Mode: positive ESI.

dict(SpectrumId="F1", Z="1+", PrecursorMz=216.0630, mass=np.array([58.0659,70.0658,72.0814,74.0607,84.0450,84.0814,86.0970,97.0652,99.0445,114.0552,116.0709,129.1023,130.0500,134.0448]), ab=np.array([169,362,500,406,205,207,146,163,210,150,999,166,133,140]), label=["C3H8N+","C4H8N+","C4H10N+","C3H8NO+","C4H6NO+","C5H10N+","C5H12N+","","C5H7O2+","C5H8NO2+","C5H10NO2+","","C5H8NO3+",""])
Interpretation: Likely glycerol-3-phosphoethanolamine, NCCOP(=O)(O)OCC(O)CO (C5H14NO6P, [M+H]+). A better scan would help confirm this. Estimated probability 0.82. RT 19 s.
Possible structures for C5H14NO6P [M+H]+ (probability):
  glycerol-3-phosphoethanolamine, NCCOP(=O)(O)OCC(O)CO (0.82)
  something else (0.18)

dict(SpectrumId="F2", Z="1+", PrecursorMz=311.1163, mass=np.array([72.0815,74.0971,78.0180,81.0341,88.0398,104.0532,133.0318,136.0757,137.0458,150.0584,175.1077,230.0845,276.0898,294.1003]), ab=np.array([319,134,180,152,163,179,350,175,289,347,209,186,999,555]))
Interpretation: Small ions: 137.0458 C5H5N4O+, 136.0757 C8H10NO+, 88.0398 C3H6NO2+, 81.0341 C5H5O+. Commonly read as 136.0757 (tyrosine immonium), though other structures fit. RT 19 s.

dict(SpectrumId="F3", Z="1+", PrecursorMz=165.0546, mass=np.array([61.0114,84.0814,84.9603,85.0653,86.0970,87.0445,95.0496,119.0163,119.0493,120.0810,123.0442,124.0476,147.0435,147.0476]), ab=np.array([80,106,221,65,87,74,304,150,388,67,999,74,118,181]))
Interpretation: Precursor loses H2O to 147.0435, C2H2O to 123.0442, CH2O2 to 119.0493. Small ions: 123.0442 C7H7O2+, 95.0496 C6H7O+, 87.0445 C4H7O2+, 86.0970 C5H12N+, 85.0653 C5H9O+. RT 22 s.

dict(SpectrumId="F4", Z="1+", PrecursorMz=190.0709, mass=np.array([69.0706,72.0815,74.0607,84.0450,86.0607,86.0970,87.1003,88.0221,102.0553,128.9509,130.0500,131.0532,144.1020,148.0603]), ab=np.array([54,12,34,139,12,999,135,14,90,21,385,23,26,68]), label=["C5H9+","","","C4H6NO+","","","","","C4H8NO2+","","C5H8NO3+","","","C5H10NO4+"])
Interpretation: Tentatively N-acetyl-dl-glutamic acid, CC(=O)NC(CCC(=O)O)C(=O)O (C7H11NO5, [M+H]+). Class: Carboxylic acids and derivatives. Estimated probability 0.58. RT 22 s.
Possible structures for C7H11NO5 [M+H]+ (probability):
  N-acetyl-dl-glutamic acid, CC(=O)NC(CCC(=O)O)C(=O)O (0.58)
  something else (0.42)

dict(SpectrumId="F5", Z="1+", PrecursorMz=310.1759, mass=np.array([70.0658,71.0692,98.0605,116.0708,126.0551,136.0757,167.1179,188.0012,195.1129,213.1233,214.1269,274.0925,292.0478,310.1759]), ab=np.array([826,48,214,197,248,22,41,21,137,999,107,27,21,401]), label=["C4H8N+","","C5H8NO+","C5H10NO2+","C6H8NO2+","","C9H15N2O+","","C10H15N2O2+","C10H17N2O3+","","","","precursor"])
Interpretation: [M+H]+ of C15H23N3O4; probably Pro-Pro-Pro, O=C(O)C1CCCN1C(=O)C1CCCN1C(=O)C1CCCN1 or a near isomer. Class: Polypeptides. Estimated probability 0.78. RT 23 s.
Possible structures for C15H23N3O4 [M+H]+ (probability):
  Pro-Pro-Pro, O=C(O)C1CCCN1C(=O)C1CCCN1C(=O)C1CCCN1 (0.78)
  something else (0.22)

dict(SpectrumId="F6", Z="1+", PrecursorMz=257.1131, mass=np.array([70.0658,84.0450,84.0813,86.0969,104.1074,105.1107,108.0448,124.9999,125.0711,127.0504,184.0732,215.9119,240.0864,257.1130]), ab=np.array([46,25,27,88,999,29,73,66,251,128,59,26,100,307]), label=["C4H8N+","","","C5H12N+","C5H14NO+","","C6H6NO+","","C6H9N2O+","C5H7N2O2+","","","C11H14NO5+","precursor"])
Interpretation: Tentatively 1-(beta-Ribofuranosyl)-1,4-dihydronicotinamide, NC(=O)C1=CN(C2OC(CO)C(O)C2O)C=CC1 (C11H16N2O5, [M+H]+). Estimated probability 0.62. RT 24 s.
Possible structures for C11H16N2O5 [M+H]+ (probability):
  1-(beta-Ribofuranosyl)-1,4-dihydronicotinamide, NC(=O)C1=CN(C2OC(CO)C(O)C2O)C=CC1 (0.62)
  something else (0.38)

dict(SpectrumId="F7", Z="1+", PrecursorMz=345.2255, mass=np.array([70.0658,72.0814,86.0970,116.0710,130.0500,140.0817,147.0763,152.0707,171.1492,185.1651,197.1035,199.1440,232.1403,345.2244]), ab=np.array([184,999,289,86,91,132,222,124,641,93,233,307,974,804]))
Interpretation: Small ions: 171.1492 C9H19N2O+, 152.0707 C8H10NO2+, 140.0817 C6H10N3O+, 130.0500 C5H8NO3+, 116.0710 C5H10NO2+, 86.0970 C5H12N+. Commonly read as 86.0970 (leucine or isoleucine immonium), though other structures fit. RT 25 s.

dict(SpectrumId="F8", Z="1+", PrecursorMz=271.0921, mass=np.array([70.0658,72.0815,86.0970,97.0289,134.0602,137.0459,139.0502,140.0343,150.0551,152.0706,176.0945,219.0764,227.0852,237.0871]), ab=np.array([236,234,287,184,142,147,999,190,141,873,260,151,143,139]), label=["C4H8N+","C4H10N+","C5H12N+","C5H5O2+","C8H8NO+","","C6H7N2O2+","C6H6NO3+","C8H8NO2+","C8H10NO2+","C10H12N2O+•","","",""])
Interpretation: Ion C11H15N2O6+, likely [M+H]+ of C11H14N2O6; structure open. Estimated probability 0.77. RT 25 s.
Possible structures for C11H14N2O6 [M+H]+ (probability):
  1 Beta-ribofuranosylpyridin-4-one 3-carboxamide, NC(=O)c1cn(C2OC(CO)C(O)C2O)ccc1=O (0.13)
  something else (0.87)

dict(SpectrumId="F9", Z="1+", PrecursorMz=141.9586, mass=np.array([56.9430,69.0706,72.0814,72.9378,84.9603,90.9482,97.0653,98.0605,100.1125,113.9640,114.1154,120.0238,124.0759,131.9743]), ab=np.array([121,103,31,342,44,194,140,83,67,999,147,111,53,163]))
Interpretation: Reads as inorganic or metal-containing ion. Estimated probability 0.80. RT 25 s.

dict(SpectrumId="F10", Z="1+", PrecursorMz=338.1378, mass=np.array([98.0604,104.0533,110.0716,116.0709,136.0870,143.0816,150.0583,161.0921,166.0613,181.1084,189.0871,192.0768,209.1033,269.1604]), ab=np.array([309,304,588,924,269,729,674,612,235,292,500,425,999,257]), label=["C5H8NO+","C4H10NS+","C5H8N3+","C5H10NO2+","C7H10N3+","C6H11N2O2+","C5H12NO2S+","C6H13N2O3+","C7H8N3O2+","C7H17O5+","C7H13N2O4+","C9H10N3O2+","C8H17O6+",""])
Interpretation: [M+H]+ of C12H23N3O6S; a weak lead is Ser-Thr-Met, CSCCC(NC(=O)C(NC(=O)C(N)CO)C(C)O)C(=O)O or something close to it. Class: Carboxylic acids and derivatives. Estimated probability 0.52. RT 25 s.
Possible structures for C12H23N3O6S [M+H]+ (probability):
  Ser-Thr-Met, CSCCC(NC(=O)C(NC(=O)C(N)CO)C(C)O)C(=O)O (0.41)
  something else (0.59)

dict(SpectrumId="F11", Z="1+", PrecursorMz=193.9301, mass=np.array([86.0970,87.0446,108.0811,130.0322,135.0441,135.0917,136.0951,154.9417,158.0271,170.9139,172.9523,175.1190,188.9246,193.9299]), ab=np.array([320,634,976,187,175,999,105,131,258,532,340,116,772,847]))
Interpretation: Likely iron adduct ion: FeC3H5NO3Cl+. A better scan would help confirm this. Estimated probability 0.90. RT 26 s.

dict(SpectrumId="F12", Z="1+", PrecursorMz=253.1182, mass=np.array([70.0658,84.0449,84.0813,86.0970,120.0810,120.9664,121.0842,136.0759,148.0760,165.0545,173.0125,182.0812,211.9408,253.1181]), ab=np.array([46,34,33,66,999,40,95,163,43,140,49,344,67,51]), label=["C4H8N+","","","C5H12N+","C8H10N+","","","C8H10NO+","C9H10NO+","C9H9O3+","","C9H12NO3+","","precursor"])
Interpretation: [M+H]+ of C12H16N2O4; a weak lead is H-Phe-Ser-OH, NC(Cc1ccccc1)C(=O)NC(CO)C(=O)O or something close to it. Class: Carboxylic acids and derivatives. Estimated probability 0.58. RT 28 s.
Possible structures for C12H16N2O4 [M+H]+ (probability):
  H-Phe-Ser-OH, NC(Cc1ccccc1)C(=O)NC(CO)C(=O)O (0.58)
  something else (0.42)

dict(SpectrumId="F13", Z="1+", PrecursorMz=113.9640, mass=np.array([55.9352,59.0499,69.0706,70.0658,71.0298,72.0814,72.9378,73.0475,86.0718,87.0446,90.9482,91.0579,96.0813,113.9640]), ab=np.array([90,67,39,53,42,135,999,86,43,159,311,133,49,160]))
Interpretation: Likely iron adduct ion: FeC2H4NO+. Estimated probability 0.97. RT 28 s.

dict(SpectrumId="F14", Z="1+", PrecursorMz=263.0695, mass=np.array([61.0404,84.0450,85.0290,86.0970,97.0653,141.0910,142.0322,144.0655,160.0426,170.0271,200.1282,228.1232,229.0706,246.1335]), ab=np.array([170,130,352,182,220,971,999,181,268,193,431,219,439,627]), label=["","C4H6NO+","C4H5O2+","C5H12N+","C6H9O+","C8H13O2+","C6H8NOS+","C6H10NO3+","C6H10NO2S+","C7H8NO2S+","","","",""])
Interpretation: Best ion formula, uncertain: C9H15N2O5S+. Estimated probability 0.64. RT 29 s.

dict(SpectrumId="F15", Z="1+", PrecursorMz=297.1081, mass=np.array([85.0402,88.0398,107.0495,123.0443,136.0757,147.0438,152.0567,165.0546,166.0723,182.0812,216.0656,237.0868,251.1026,262.0708]), ab=np.array([118,160,39,40,275,40,125,231,999,300,113,53,135,67]), label=["C3H5N2O+","C3H6NO2+","","","C8H10NO+","","","C9H9O3+","C5H12NO5+","C9H12NO3+","C12H10NO3+","C11H13N2O4+","C12H15N2O4+","C13H12NO5+"])
Interpretation: [M+H]+ of C13H16N2O6; a weak lead is Aspartyltyrosine, NC(CC(=O)O)C(=O)NC(Cc1ccc(O)cc1)C(=O)O or something close to it. Class: Carboxylic acids and derivatives. Estimated probability 0.61. RT 29 s.
Possible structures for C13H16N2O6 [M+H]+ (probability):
  Aspartyltyrosine, NC(CC(=O)O)C(=O)NC(Cc1ccc(O)cc1)C(=O)O (0.61)
  NC(CC(=O)NC(Cc1ccc(O)cc1)C(=O)O)C(=O)O (0.08)
  something else (0.31)

dict(SpectrumId="F16", Z="1+", PrecursorMz=132.0769, mass=np.array([72.9378,74.0243,86.0970,87.0559,87.1003,88.0398,90.0555,90.9483,91.0588,103.0546,104.0580,113.9640,114.0665,132.0769]), ab=np.array([92,236,935,30,57,165,999,32,41,392,167,76,24,659]), label=["","C2H4NO2+","","","","C3H6NO2+","C3H8NO2+","","","","","","","precursor"])
Interpretation: Likely Creatine, CN(CC(=O)O)C(=N)N (C4H9N3O2, [M+H]+). Class: Carboxylic acids and derivatives. Estimated probability 0.85. RT 30 s.
Possible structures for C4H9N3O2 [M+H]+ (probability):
  Creatine, CN(CC(=O)O)C(=N)N (0.85)
  something else (0.15)

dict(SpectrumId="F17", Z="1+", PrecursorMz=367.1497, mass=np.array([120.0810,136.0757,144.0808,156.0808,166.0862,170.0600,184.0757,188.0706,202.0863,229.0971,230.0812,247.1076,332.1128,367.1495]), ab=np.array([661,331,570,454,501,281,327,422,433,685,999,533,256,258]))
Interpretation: Precursor loses H2O + NH3 to 332.1128. Tentative formulas, best first: C17H23N2O7+ (score 0.94, explains 89%). Top candidate: [M+H]+ of C17H22N2O7. Under C17H23N2O7+: assigned ions: 332.1128 C17H18NO6+, 247.1076 C13H15N2O3+, 230.0812 C13H12NO3+, 229.0971 C13H13N2O2+, 202.0863 C12H12NO2+, 188.0706 C11H10NO2+, 184.0757 C12H10NO+, 170.0600 C11H8NO+, 166.0862 C9H12NO2+, 156.0808 C11H10N+, 144.0808 C10H10N+, 136.0757 C8H10NO+, 120.0810 C8H10N+. RT 30 s.

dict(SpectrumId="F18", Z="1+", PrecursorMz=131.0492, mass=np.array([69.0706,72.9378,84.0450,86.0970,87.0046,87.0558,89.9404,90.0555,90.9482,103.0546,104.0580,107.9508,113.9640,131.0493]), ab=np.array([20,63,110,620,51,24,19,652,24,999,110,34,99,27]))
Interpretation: Precursor loses CO to 103.0546. Small ions: 103.0546 C8H7+. RT 31 s.

dict(SpectrumId="F19", Z="1+", PrecursorMz=260.1605, mass=np.array([81.0341,83.0610,84.0450,86.0970,98.9846,109.0288,127.0391,129.0660,132.1020,143.1180,196.1446,197.1285,242.1499,243.1340]), ab=np.array([420,261,295,911,999,719,320,188,174,396,165,410,701,272]), label=["C5H5O+","C4H7N2+","C4H6NO+","C5H12N+","","C6H5O2+","C6H7O3+","C5H9N2O2+","C6H14NO2+","C7H15N2O+","C10H18N3O+","C10H17N2O2+","C11H20N3O3+","C11H19N2O4+"])
Interpretation: Ion C11H22N3O4+, likely [M+H]+ of C11H21N3O4; structure open. Class: Carboxylic acids and derivatives. Estimated probability 1.00. RT 32 s.
Possible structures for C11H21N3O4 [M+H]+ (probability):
  Gln-Leu, CC(C)CC(NC(=O)C(N)CCC(N)=O)C(=O)O (0.15)
  something else (0.85)

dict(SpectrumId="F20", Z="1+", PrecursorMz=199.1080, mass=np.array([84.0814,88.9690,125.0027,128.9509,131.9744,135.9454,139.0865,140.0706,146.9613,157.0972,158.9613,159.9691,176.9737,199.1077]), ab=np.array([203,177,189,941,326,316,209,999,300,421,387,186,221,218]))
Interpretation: Ion C9H15N2O3+, likely [M+H]+ of C9H14N2O3; structure open. Much of the strong signal is not assigned to this ion. RT 33 s.

dict(SpectrumId="F21", Z="1+", PrecursorMz=409.2076, mass=np.array([84.0813,120.0811,129.1023,130.1057,139.0868,184.1084,198.1233,209.0920,226.1185,227.1223,244.1291,262.1399,294.1807,409.2075]), ab=np.array([321,33,999,80,40,84,47,211,344,44,123,31,47,98]), label=["C5H10N+","","C6H13N2O+","","","C8H14N3O2+","C9H16N3O2+","C10H13N2O3+","C10H16N3O3+","","C10H18N3O4+","","","precursor"])
Interpretation: [M+H]+ of C19H28N4O6; probably Asp-Lys-Phe, NCCCCC(NC(=O)C(N)CC(=O)O)C(=O)NC(Cc1ccccc1)C(=O)O or a near isomer. Estimated probability 0.70. RT 33 s.
Possible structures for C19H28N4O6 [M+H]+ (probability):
  Asp-Lys-Phe, NCCCCC(NC(=O)C(N)CC(=O)O)C(=O)NC(Cc1ccccc1)C(=O)O (0.70)
  something else (0.30)

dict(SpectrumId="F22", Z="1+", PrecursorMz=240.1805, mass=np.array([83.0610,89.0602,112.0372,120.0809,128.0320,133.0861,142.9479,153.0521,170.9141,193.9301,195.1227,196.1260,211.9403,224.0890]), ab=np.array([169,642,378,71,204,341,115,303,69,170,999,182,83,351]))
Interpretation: Tentatively 3,6,9,12-Tetraoxatetradecan-1-ol, CCOCCOCCOCCOCCO (C10H22O5, [M+NH4]+). RT 34 s.

dict(SpectrumId="F23", Z="1+", PrecursorMz=207.0877, mass=np.array([59.0500,71.0498,77.0603,81.0340,87.0446,89.0603,103.0394,103.0757,109.0288,137.0459,156.9746,163.0964,184.9694,207.0877]), ab=np.array([193,267,86,84,480,218,574,117,93,999,94,241,135,930]), label=["C3H7O+","C4H7O+","","C5H5O+","C4H7O2+","","","","C6H5O2+","C5H5N4O+","","","","precursor"])
Interpretation: Ion C9H11N4O2+, likely [M+H]+ of C9H10N4O2; structure open. Estimated probability 0.80. RT 35 s.
Possible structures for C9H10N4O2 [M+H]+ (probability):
  CC(=O)CCn1cnc2c(=O)[nH]cnc21 (in silico) (0.09)
  CC(=O)CCn1cnc2nc[nH]c(=O)c21 (in silico) (0.05)
  9-(oxolan-2-yl)-1H-purin-6-one, O=c1[nH]cnc2c1ncn2C1CCCO1 (0.04)
  9-[(Z)-4-hydroxybut-2-enyl]-1H-purin-6-one, O=c1[nH]cnc2c1ncn2CC=CCO (0.03)
  something else (0.79)

dict(SpectrumId="F24", Z="1+", PrecursorMz=331.1974, mass=np.array([60.0452,70.0658,86.0970,114.0666,115.0504,131.1179,157.0608,185.0556,201.0870,202.0824,225.1227,242.1505,268.8907,270.1448]), ab=np.array([414,174,999,193,166,125,160,105,125,335,95,170,131,186]), label=["C2H6NO+","C4H8N+","C5H12N+","C4H8N3O+","C4H7N2O2+","C6H15N2O+","C6H9N2O3+","C7H9N2O4+","C8H13N2O4+","C7H12N3O4+","","C11H20N3O3+","","C12H20N3O4+"])
Interpretation: Ion C14H27N4O5+, likely [M+H]+ of C14H26N4O5; structure open. A better scan would help confirm this. Estimated probability 0.77. RT 35 s.

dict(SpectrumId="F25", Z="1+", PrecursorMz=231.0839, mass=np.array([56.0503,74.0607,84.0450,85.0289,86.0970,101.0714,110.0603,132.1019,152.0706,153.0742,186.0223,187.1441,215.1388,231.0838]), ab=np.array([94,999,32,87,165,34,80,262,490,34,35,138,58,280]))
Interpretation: Small ions: 152.0706 C8H10NO2+, 110.0603 C6H8NO+, 74.0607 C3H8NO+. RT 36 s.

dict(SpectrumId="F26", Z="1+", PrecursorMz=242.0999, mass=np.array([83.0609,84.0450,86.0970,97.0290,98.9846,99.0444,109.0287,112.0372,127.0392,132.1019,153.0522,197.1285,224.0892,242.0998]), ab=np.array([114,76,134,37,191,44,138,91,92,90,83,66,82,999]), label=["","C4H6NO+","C5H12N+","C5H5O2+","","C5H7O2+","C6H5O2+","C3H7NNaO2+","C6H7O3+","C6H14NO2+","C6H10NaO3+","","C9H15NNaO4+","precursor"])
Interpretation: Likely pantothenic acid, CC(C)(CO)C(O)C(=O)NCCC(=O)O (C9H17NO5, [M+Na]+). Estimated probability 0.78. RT 37 s.
Possible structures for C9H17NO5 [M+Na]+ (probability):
  pantothenic acid, CC(C)(CO)C(O)C(=O)NCCC(=O)O (0.78)
  something else (0.22)

dict(SpectrumId="F27", Z="1+", PrecursorMz=233.1495, mass=np.array([56.0503,58.0659,74.0607,75.0640,84.0449,85.0290,86.0970,101.0713,132.1020,169.1335,187.1441,193.9300,215.1390,233.1494]), ab=np.array([87,26,999,35,25,52,170,31,250,22,135,34,39,101]), label=["C3H6N+","","C3H8NO+","","","C4H5O2+","C5H12N+","","C6H14NO2+","","C9H19N2O2+","","","precursor"])
Interpretation: Ion C10H21N2O4+, likely [M+H]+ of C10H20N2O4; structure open. Class: Carboxylic acids and derivatives. Estimated probability 0.99. RT 37 s.
Possible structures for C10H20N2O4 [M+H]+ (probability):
  Threonylleucine, CC(C)CC(NC(=O)C(N)C(C)O)C(=O)O (0.30)
  Thr-Ile, CCC(C)C(NC(=O)C(N)C(C)O)C(=O)O (0.10)
  something else (0.60)

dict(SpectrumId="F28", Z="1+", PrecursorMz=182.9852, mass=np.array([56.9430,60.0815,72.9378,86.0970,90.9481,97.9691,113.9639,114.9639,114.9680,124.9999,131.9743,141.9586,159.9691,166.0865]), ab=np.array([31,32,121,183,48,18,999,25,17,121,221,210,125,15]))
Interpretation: Reads as inorganic or metal-containing ion. Estimated probability 0.80. RT 37 s.

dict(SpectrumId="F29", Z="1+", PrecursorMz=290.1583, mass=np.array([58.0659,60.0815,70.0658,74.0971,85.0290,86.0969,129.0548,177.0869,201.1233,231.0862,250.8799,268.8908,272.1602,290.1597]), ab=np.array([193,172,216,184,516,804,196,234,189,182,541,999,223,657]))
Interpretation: Precursor loses C3H9N to 231.0862. Small ions: 129.0548 C6H9O3+, 86.0969 C5H12N+, 85.0290 C4H5O2+. Commonly read as 86.0969 (leucine or isoleucine immonium), 85.0290 (the acylcarnitine marker), though other structures fit. RT 38 s.

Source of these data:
Species: Homo sapiens
Mass spectrometer: Q Exactive
Study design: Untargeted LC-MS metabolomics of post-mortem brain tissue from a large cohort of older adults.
Sample metadata: material: brain tissue
Dataset: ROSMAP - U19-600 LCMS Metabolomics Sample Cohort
